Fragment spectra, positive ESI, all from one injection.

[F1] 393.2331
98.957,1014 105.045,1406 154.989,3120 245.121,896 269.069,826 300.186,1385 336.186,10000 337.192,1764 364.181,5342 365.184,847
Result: Small ions: 105.045 C6H5N2+. Retention time: 5.3 min.

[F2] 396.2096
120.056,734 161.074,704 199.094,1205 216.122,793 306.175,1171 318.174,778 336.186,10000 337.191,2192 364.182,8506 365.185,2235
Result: Precursor loses CH4O to 364.182. Retention time: 4.8 min.

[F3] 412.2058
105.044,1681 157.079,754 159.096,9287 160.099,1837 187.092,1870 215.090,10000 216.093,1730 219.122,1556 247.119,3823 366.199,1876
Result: C23H30N3O2S+; most likely C23H29N3O2S as [M+H]+. No structure assigned. Retention time: 5.3 min.

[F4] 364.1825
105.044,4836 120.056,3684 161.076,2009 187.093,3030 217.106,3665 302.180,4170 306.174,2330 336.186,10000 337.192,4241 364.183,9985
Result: Precursor loses CO to 336.186. Retention time: 4.8 min.

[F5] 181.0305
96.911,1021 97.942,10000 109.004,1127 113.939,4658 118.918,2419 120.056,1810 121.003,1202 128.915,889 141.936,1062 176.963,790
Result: Reads as inorganic or metal-containing ion. Retention time: 9.9 min.

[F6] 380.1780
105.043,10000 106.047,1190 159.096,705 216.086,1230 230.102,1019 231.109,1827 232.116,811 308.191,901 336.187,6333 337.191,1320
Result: Tentative composition C19H24F2N3O3+. Retention time: 5.2 min.

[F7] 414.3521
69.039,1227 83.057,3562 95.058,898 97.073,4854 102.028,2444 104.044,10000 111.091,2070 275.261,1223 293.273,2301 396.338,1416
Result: Small ions: 111.091 C6H11N2+. Retention time: 6.1 min.

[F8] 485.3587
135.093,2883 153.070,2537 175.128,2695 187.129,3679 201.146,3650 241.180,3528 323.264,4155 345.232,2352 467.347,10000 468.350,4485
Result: Precursor loses H2O to 467.347. Retention time: 5.2 min.

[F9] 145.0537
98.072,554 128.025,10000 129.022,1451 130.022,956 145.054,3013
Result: Likely calcium adduct ion: CaC5H13O2+. Retention time: 6.7 min.

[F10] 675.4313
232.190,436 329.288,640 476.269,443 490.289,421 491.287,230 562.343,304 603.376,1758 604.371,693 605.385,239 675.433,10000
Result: The ion is C34H60N4NaO8+. This scan alone may not settle the call. Retention time: 5.9 min.

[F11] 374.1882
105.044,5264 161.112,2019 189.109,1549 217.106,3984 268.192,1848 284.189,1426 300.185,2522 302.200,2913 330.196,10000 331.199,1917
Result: Tentative composition C20H25FN3O3+. Retention time: 4.9 min.

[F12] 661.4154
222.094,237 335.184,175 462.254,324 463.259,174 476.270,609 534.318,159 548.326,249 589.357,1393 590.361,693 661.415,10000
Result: C33H58N4NaO8+; most likely C33H58N4O8 as [M+Na]+. No structure assigned. Retention time: 5.8 min.

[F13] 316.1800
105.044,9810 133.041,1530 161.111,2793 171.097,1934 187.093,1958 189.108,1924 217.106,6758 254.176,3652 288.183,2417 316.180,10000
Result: Precursor loses CO to 288.183. Retention time: 4.7 min.

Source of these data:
Species: Schizophyllum commune
Acquired on: impact HD
Study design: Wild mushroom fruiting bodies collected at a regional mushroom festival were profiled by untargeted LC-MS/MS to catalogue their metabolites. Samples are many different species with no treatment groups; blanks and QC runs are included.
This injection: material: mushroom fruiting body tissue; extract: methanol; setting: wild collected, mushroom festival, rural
Project: Mount Pisgah Mushrooms 2019 Samples
Tags: Mushrooms, Mount Pisgah
MassIVE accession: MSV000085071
